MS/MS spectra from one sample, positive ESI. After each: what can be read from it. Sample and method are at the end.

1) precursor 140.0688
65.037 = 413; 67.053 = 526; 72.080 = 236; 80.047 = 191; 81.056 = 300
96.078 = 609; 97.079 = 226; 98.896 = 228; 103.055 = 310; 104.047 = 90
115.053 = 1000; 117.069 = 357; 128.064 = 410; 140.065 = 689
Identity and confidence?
Losses from the precursor: C2H4O2 to 80.047, C2H5NO2 to 65.037. By mass alone: 72.080 C4H10N+. No confident formula. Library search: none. tR 85 s.

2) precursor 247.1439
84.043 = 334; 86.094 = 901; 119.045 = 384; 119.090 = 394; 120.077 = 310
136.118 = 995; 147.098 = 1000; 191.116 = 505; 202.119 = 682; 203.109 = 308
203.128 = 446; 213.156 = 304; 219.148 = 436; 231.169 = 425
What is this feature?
Best ion formula, uncertain: C14H19N2O2+. A better scan would help confirm this. tR 82 s.

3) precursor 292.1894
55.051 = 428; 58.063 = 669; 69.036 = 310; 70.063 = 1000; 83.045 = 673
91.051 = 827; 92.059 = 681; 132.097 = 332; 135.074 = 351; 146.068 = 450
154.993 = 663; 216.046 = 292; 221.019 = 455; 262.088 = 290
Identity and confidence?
Best ion formula, uncertain: C17H26NO3+. A better scan would help confirm this. Much of the strong signal is not assigned to this ion. tR 104 s.

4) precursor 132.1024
51.022 = 145 (C4H3+); 53.036 = 43; 58.065 = 1000 (C3H8N+); 58.996 = 90; 59.073 = 129
68.996 = 51; 77.038 = 131; 79.051 = 42; 89.039 = 82; 90.902 = 97
91.039 = 35; 91.054 = 120; 116.054 = 39; 117.065 = 33
What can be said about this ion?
Composition C6H14NO2+; not identified further. A better scan would help confirm this. tR 97 s.

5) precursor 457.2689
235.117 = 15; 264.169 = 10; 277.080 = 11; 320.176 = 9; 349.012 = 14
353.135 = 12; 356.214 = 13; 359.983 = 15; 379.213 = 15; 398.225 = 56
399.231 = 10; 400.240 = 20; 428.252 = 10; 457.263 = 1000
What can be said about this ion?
No confident formula. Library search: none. tR 92 s.

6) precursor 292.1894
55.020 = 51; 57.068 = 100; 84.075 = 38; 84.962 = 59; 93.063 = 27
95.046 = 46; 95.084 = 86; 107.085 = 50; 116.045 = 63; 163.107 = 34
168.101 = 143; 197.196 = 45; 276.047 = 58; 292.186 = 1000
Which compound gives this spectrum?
By mass alone: 57.068 C4H9+. Ranked ion formulas (unconfirmed): C17H26NO3+ (40% of fragment height). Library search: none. tR 102 s.

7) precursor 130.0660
51.022 = 536 (C4H3+); 58.065 = 1000; 59.073 = 93; 61.926 = 67; 63.024 = 38
66.045 = 42; 77.038 = 797 (C6H5+); 78.043 = 46; 89.035 = 52; 91.048 = 80
93.057 = 50; 103.052 = 59; 103.995 = 33; 117.057 = 31
What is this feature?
Best ion formula, uncertain: C9H8N+. A better scan would help confirm this. tR 81 s.

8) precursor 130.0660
51.022 = 550 (C4H3+); 55.932 = 86; 56.046 = 38; 58.064 = 869; 59.071 = 51
60.080 = 56; 61.082 = 40; 62.929 = 43; 77.038 = 1000 (C6H5+); 78.043 = 87
89.041 = 64; 103.052 = 185; 104.047 = 56; 115.054 = 37
Best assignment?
Best ion formula, uncertain: C9H8N+. A better scan would help confirm this. tR 86 s.

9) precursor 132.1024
55.016 = 230 (C3H3O+); 58.065 = 723 (C3H8N+); 59.072 = 636; 60.080 = 495 (C3H10N+); 67.053 = 144 (C5H7+)
73.028 = 496 (C3H5O2+); 77.038 = 187; 79.055 = 140 (C6H7+); 91.053 = 327; 107.049 = 145
107.088 = 142; 115.053 = 458; 118.074 = 150; 132.100 = 1000 (C6H14NO2+ (precursor))
Best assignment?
C6H14NO2+; most likely C6H13NO2 as [M+H]+. No structure assigned. tR 96 s.
Ranked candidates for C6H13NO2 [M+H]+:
- Beta-alanine betaine, C[N+](C)(C)CCC(=O)[O-] 0.51
- something else 0.49

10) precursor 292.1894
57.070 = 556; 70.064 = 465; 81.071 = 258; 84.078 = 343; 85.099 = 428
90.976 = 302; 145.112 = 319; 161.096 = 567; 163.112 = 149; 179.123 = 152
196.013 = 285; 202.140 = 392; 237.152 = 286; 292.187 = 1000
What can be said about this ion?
Best ion formula, uncertain: C17H26NO3+. A better scan would help confirm this. tR 104 s.

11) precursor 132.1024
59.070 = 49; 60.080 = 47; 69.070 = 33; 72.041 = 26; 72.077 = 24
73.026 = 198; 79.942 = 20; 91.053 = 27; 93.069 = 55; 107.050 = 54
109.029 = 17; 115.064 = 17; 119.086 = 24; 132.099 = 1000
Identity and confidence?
By mass alone: 69.070 C5H9+, 60.080 C3H10N+. No confident formula. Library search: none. tR 88 s.

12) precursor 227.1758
55.053 = 75 (C4H7+); 69.068 = 106; 72.043 = 51 (C3H6NO+); 86.096 = 1000 (C5H12N+); 98.096 = 34
114.088 = 134; 154.155 = 190; 155.083 = 38; 172.114 = 34; 173.038 = 36
182.060 = 42; 182.153 = 193 (C11H20NO+); 183.156 = 63; 184.052 = 35
Which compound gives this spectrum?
Composition C12H23N2O2+; not identified further. Class: Carboxylic acids and derivatives. A better scan would help confirm this. tR 87 s.
Ranked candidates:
- Leucylleucine, CC(C)CC(N)C(=O)NC(CC(C)C)C(=O)O as [M+H-H2O]+ 0.21
- Cyclo(L-leucyl-leucyl), CC(C)CC1NC(=O)C(CC(C)C)NC1=O as [M+H]+ 0.05
- Cyclo-(Leu-Ile), CCC(C)C1N=C(O)C(CC(C)C)N=C1O as [M+H]+ 0.05
- something else 0.69

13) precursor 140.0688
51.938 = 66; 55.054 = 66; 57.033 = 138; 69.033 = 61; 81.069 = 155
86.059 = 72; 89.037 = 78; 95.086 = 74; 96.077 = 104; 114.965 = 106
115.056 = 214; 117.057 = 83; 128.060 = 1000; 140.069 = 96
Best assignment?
Best ion formula, uncertain: C5H11NNaO2+. A better scan would help confirm this. Much of the strong signal is not assigned to this ion. tR 98 s.

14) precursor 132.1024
51.022 = 75 (C4H3+); 52.029 = 69; 53.039 = 58 (C4H5+); 56.049 = 48 (C3H6N+); 58.065 = 1000 (C3H8N+)
58.994 = 49; 65.038 = 124 (C5H5+); 67.054 = 59 (C5H7+); 77.039 = 220; 79.053 = 50 (C6H7+)
80.051 = 36; 91.053 = 48; 115.051 = 41; 117.056 = 61
What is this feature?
C6H14NO2+; most likely C6H13NO2 as [M+H]+. No structure assigned. tR 98 s.
Ranked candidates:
- Alanine betaine, CC(C(=O)[O-])[N+](C)(C)C as [M+H]+ 0.28
- (2-methoxy-2-oxoethyl)-trimethylazanium, COC(=O)C[N+](C)(C)C as [M]+ 0.07
- Beta-alanine betaine, C[N+](C)(C)CCC(=O)[O-] as [M+H]+ 0.04
- (3-hydroxy-2-oxopropyl)-trimethylazanium, C[N+](C)(C)CC(=O)CO as [M]+ 0.04
- something else 0.57

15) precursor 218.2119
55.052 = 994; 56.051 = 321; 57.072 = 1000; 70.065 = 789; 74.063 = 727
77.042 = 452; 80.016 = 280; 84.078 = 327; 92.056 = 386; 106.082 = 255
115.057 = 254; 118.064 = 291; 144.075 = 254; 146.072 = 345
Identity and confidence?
Composition C12H28NO2+; not identified further. A better scan would help confirm this. Much of the strong signal is not assigned to this ion. tR 82 s.

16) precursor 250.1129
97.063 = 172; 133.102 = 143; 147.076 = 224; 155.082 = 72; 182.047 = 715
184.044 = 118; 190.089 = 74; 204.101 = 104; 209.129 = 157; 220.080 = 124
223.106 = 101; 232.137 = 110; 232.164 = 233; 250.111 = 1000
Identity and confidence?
Composition C11H16N5S+; not identified further. A better scan would help confirm this. tR 105 s.

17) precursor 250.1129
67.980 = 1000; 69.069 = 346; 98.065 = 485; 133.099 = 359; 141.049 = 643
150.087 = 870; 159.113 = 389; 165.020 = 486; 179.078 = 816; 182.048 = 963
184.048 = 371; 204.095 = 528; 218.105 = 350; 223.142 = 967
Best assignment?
Composition C11H16N5S+; not identified further. A better scan would help confirm this. Much of the strong signal is not assigned to this ion. tR 105 s.

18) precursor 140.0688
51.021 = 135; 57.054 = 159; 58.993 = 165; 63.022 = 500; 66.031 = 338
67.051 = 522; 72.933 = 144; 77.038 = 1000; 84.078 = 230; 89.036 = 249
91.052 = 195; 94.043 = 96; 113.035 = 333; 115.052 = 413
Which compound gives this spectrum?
Best ion formula, uncertain: C7H10NO2+. Much of the strong signal is not assigned to this ion. tR 81 s.

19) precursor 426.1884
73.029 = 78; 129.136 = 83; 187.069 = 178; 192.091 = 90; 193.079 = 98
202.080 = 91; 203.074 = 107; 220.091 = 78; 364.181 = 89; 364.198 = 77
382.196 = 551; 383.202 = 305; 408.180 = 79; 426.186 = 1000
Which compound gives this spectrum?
Losses from the precursor: H2O to 408.180, CO2 to 382.196. By mass alone: 73.029 C3H5O2+. No confident formula. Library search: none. tR 96 s.

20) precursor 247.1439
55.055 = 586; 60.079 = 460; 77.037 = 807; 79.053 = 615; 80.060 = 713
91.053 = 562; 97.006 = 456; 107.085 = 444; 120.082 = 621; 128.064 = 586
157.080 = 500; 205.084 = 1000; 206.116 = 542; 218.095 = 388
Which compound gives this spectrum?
Best ion formula, uncertain: C14H19N2O2+. A better scan would help confirm this. tR 83 s.

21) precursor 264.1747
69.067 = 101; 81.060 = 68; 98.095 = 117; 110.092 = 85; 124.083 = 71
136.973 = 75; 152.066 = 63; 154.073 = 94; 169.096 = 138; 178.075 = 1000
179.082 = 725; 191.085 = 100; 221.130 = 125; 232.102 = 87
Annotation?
Best ion formula, uncertain: C19H22N+. A better scan would help confirm this. Much of the strong signal is not assigned to this ion. tR 94 s.

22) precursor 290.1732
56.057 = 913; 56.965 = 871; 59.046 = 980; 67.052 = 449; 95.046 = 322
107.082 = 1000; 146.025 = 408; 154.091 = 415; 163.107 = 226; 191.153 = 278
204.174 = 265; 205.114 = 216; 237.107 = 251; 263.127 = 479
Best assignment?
Best ion formula, uncertain: C15H25NNaO3+. This ion alone may not settle the call. Much of the strong signal is not assigned to this ion. tR 100 s.

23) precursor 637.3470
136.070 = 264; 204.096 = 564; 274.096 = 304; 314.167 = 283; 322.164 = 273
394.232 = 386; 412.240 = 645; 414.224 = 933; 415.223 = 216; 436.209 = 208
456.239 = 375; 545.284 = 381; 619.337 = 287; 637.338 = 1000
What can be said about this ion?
Losses from the precursor: H2O to 619.337. No confident formula. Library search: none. tR 105 s.

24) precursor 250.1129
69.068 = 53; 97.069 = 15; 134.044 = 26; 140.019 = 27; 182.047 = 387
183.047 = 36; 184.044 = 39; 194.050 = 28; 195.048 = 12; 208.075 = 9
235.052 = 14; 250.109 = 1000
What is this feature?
Composition C11H16N5S+; not identified further. A better scan would help confirm this. tR 103 s.

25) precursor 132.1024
51.022 = 61 (C4H3+); 53.038 = 70 (C4H5+); 58.064 = 1000 (C3H8N+); 59.070 = 91; 60.081 = 106 (C3H10N+)
65.035 = 94; 73.025 = 126; 77.036 = 141; 78.042 = 50; 79.055 = 128 (C6H7+)
91.053 = 107; 92.048 = 58; 103.052 = 59; 106.065 = 82
Best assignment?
C6H14NO2+; most likely C6H13NO2 as [M+H]+. No structure assigned. A better scan would help confirm this. tR 88 s.

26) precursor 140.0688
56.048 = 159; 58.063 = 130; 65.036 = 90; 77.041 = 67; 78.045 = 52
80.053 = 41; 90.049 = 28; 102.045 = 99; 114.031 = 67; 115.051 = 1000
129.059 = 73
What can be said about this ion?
Best ion formula, uncertain: C7H10NO2+. A better scan would help confirm this. Much of the strong signal is not assigned to this ion. tR 88 s.

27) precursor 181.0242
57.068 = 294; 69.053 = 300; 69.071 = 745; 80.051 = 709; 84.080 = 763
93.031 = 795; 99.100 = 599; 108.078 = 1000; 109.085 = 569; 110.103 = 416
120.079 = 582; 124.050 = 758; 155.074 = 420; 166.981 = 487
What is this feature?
No confident formula. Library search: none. tR 86 s.

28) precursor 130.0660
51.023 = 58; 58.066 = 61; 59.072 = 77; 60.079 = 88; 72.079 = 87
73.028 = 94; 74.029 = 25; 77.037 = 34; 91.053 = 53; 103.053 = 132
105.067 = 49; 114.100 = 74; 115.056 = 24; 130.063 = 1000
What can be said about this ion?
Composition C9H8N+; not identified further. A better scan would help confirm this. tR 80 s.

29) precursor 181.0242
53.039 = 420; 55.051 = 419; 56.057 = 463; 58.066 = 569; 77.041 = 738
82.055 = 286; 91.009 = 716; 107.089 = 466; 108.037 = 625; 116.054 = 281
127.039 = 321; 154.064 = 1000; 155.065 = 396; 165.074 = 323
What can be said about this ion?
Composition C10H6NaO2+; not identified further. This ion alone may not settle the call. Much of the strong signal is not assigned to this ion. tR 86 s.

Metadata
Source: Antarctic bacteria
MS platform: Agilent QTOF
Medium: M1
Treatment: untreated control
Project: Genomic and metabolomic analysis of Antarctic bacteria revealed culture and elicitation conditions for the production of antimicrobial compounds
Keywords: Metabolome, Antarctic, Bacteria
MassIVE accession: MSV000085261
